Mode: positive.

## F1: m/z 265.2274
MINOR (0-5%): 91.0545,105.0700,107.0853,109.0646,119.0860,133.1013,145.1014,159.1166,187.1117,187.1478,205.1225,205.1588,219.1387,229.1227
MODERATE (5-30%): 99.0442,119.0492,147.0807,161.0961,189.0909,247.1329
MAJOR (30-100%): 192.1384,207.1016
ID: Best ion formula, uncertain: C16H29N2O+. The call may need more than this one scan. Confidence 0.56. Retention time: 8.0 min.

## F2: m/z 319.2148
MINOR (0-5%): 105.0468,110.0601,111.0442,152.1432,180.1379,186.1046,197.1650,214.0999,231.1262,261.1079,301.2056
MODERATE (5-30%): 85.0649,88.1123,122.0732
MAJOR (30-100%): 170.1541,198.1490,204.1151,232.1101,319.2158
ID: Small ions: 170.1541 C10H20NO+, 88.1123 C5H14N+, 85.0649 C5H9O+. Formula candidates: C16H32ClN2O2+ 0.10. Retention time: 8.2 min.

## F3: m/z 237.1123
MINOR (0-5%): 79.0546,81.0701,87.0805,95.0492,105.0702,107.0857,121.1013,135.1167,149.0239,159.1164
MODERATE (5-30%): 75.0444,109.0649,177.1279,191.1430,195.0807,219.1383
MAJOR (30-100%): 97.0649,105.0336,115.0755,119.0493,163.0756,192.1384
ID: C13H17O4+; most likely C13H16O4 as [M+H]+. No structure assigned. Likely class: Benzene and substituted derivatives. Confidence 0.98. Retention time: 8.2 min.

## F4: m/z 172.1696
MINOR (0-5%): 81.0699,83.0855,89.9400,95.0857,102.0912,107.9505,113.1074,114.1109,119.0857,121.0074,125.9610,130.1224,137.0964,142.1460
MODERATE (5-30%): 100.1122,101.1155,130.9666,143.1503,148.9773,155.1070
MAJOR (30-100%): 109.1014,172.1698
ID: C10H22NO+; most likely C10H21NO as [M+H]+. No structure assigned. Retention time: 8.2 min.

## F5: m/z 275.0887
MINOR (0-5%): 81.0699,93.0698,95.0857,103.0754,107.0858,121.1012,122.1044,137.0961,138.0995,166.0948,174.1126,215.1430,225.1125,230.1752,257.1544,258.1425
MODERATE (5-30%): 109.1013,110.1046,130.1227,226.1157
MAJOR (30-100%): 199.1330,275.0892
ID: Ion formula C13H16NaO5+; adduct and structure open. This ion alone may not settle the call. Retention time: 8.0 min.

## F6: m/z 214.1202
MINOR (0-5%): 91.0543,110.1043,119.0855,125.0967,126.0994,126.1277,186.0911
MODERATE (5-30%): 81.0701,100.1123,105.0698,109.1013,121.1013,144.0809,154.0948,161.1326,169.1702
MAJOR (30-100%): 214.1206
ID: Best ion formula, uncertain: C12H17NNaO+. A better scan would help confirm this. Confidence 0.79. Retention time: 8.1 min.

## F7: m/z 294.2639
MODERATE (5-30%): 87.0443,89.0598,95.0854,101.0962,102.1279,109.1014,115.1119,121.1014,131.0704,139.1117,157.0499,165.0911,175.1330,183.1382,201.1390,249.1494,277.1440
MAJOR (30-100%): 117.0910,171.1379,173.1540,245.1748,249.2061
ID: Neutral losses: C2H7N to 249.2061. C15H36NO4+; most likely C15H32O4 as [M+NH4]+. No structure assigned. A better scan would help confirm this. Confidence 0.81. Retention time: 8.1 min.
Chance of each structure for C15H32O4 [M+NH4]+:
  0.06 1-[2-[2-(2-ethoxypropoxy)propoxy]propoxy]butane, CCCCOCC(C)OCC(C)OCC(C)OCC
  0.05 CCCCOCCCOCCCOCCCOCC (in silico)
  0.89 not listed

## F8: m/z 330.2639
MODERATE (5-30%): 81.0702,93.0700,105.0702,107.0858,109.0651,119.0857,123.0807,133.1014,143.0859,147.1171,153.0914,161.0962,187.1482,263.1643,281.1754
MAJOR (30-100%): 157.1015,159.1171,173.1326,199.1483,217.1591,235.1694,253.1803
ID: C18H36NO4+; most likely C18H32O4 as [M+NH4]+. No structure assigned. Confidence 0.89. Retention time: 8.1 min.

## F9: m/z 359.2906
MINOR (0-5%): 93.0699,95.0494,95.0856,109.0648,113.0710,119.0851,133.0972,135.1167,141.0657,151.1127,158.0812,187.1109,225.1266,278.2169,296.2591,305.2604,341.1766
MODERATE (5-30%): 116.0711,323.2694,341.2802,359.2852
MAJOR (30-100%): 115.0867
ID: Neutral losses: H2O to 341.2802, 2 H2O to 323.2694. Likely 3-hydroxytetradecanoyl ornithine, CCCCCCCCCCCC(O)CC(=O)NC(CCCN)C(=O)O or a close isomer (C19H38N2O4, [M+H]+). Likely class: Carboxylic acids and derivatives. Confidence 0.72. Retention time: 8.3 min.
Chance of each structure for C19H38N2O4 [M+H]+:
  0.72 3-hydroxytetradecanoyl ornithine, CCCCCCCCCCCC(O)CC(=O)NC(CCCN)C(=O)O
  0.28 not listed

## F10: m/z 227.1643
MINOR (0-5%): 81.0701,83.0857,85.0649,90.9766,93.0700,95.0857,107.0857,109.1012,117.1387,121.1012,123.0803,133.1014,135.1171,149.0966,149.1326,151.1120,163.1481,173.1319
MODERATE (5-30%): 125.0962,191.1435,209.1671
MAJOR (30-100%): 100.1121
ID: C13H23O3+; most likely C13H22O3 as [M+H]+. No structure assigned. Much of the strong signal is not assigned to this ion. Retention time: 7.9 min.

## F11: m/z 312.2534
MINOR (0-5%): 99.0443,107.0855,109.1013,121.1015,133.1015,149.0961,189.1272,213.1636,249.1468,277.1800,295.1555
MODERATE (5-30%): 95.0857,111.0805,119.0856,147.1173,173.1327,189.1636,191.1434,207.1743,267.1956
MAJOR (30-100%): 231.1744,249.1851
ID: Neutral losses: C2H7N to 267.1956. C18H34NO3+; most likely C18H30O3 as [M+NH4]+. No structure assigned. Confidence 0.85. Retention time: 8.3 min.

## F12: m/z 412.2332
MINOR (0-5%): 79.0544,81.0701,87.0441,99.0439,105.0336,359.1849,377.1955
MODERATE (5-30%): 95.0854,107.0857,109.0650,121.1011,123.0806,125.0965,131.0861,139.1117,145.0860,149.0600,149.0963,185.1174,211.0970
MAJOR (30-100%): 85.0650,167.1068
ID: C21H34NO7+; most likely C21H30O7 as [M+NH4]+. No structure assigned. Confidence 0.87. Retention time: 7.9 min.

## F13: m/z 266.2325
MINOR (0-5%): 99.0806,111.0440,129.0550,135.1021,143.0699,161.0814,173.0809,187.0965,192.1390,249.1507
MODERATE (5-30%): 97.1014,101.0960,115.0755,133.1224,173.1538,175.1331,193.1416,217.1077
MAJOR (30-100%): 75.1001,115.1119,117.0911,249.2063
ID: Neutral losses: NH3 to 249.2063. Tentatively Tri(propylene glycol) butyl ether, CCCCOCC(C)OCC(C)OCC(C)O or a related isomer (C13H28O4, [M+NH4]+). Likely class: Organooxygen compounds. Confidence 0.55. Retention time: 8.1 min.

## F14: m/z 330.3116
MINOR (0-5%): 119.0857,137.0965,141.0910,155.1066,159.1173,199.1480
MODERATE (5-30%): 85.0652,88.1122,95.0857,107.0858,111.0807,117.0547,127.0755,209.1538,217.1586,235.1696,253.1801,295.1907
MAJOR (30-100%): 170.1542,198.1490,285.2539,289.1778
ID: Neutral losses: C2H7N to 285.2539. Small ions: 170.1542 C10H20NO+, 117.0547 C5H9O3+, 111.0807 C7H11O+, 88.1122 C5H14N+, 85.0652 C5H9O+. Retention time: 8.2 min.

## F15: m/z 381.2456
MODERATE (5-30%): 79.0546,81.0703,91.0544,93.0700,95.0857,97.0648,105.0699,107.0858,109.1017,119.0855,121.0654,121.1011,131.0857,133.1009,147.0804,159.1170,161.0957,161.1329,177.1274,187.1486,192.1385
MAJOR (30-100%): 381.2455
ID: Small ions: 107.0858 C8H11+, 105.0699 C8H9+, 95.0857 C7H11+, 93.0700 C7H9+, 81.0703 C6H9+. Retention time: 8.0 min.

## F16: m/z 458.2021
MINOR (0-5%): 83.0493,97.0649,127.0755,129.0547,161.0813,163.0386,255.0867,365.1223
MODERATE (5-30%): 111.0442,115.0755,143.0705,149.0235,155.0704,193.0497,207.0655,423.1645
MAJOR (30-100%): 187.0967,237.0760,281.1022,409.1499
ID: Neutral losses: H2O + NH3 to 423.1645. C21H32NO10+; most likely C21H28O10 as [M+NH4]+. No structure assigned. Confidence 0.87. Retention time: 8.1 min.

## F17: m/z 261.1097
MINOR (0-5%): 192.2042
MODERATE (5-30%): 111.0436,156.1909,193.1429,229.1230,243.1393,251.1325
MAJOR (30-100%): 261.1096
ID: Ion formula C13H18NaO4+; adduct and structure open. This ion alone may not settle the call. Retention time: 7.9 min.

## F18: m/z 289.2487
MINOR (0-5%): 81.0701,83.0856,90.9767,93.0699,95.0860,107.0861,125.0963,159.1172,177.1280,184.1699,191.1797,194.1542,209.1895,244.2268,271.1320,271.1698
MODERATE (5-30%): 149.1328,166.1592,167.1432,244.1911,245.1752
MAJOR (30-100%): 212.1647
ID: Neutral losses: C2H7N to 244.1911. Best ion formula, uncertain: C15H33N2O3+. Confidence 0.76. Retention time: 8.4 min.

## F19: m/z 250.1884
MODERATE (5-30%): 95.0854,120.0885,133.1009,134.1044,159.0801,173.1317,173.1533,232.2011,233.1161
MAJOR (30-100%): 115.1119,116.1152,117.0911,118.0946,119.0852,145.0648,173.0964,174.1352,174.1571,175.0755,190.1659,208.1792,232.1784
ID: Neutral losses: H2O to 232.1784. Small ions: 174.1352 C6H16N5O+, 115.1119 C7H15O+, 95.0854 C7H11+. Retention time: 8.3 min.

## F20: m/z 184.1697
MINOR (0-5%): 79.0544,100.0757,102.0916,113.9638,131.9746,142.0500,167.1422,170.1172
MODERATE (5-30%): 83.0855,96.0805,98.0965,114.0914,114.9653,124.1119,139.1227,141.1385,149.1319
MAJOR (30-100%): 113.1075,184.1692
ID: Neutral losses: H2O + NH3 to 149.1319. Best ion formula, uncertain: C11H22NO+. Retention time: 8.4 min.

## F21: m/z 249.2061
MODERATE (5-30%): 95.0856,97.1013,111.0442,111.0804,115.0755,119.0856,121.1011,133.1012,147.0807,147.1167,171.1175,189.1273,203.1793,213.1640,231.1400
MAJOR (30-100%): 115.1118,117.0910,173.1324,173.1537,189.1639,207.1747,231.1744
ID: C13H29O4+; most likely C13H28O4 as [M+H]+. No structure assigned. Likely class: Organooxygen compounds. Confidence 0.91. Retention time: 8.3 min.

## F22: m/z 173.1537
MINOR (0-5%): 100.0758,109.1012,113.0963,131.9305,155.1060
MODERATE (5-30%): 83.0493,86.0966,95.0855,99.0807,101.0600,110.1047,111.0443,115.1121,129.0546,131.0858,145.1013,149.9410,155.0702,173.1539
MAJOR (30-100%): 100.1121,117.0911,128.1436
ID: Neutral losses: C4H8 to 117.0911. Small ions: 128.1436 C8H18N+, 117.0911 C6H13O2+, 115.1121 C7H15O+, 100.1121 C6H14N+, 99.0807 C6H11O+. Retention time: 8.2 min.

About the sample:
Source given for the study: environmental samples
Mass spectrometer: Q Exactive
Run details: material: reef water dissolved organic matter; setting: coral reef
Data set: Moorea2021 Diel PearlJam Recharge
Accession: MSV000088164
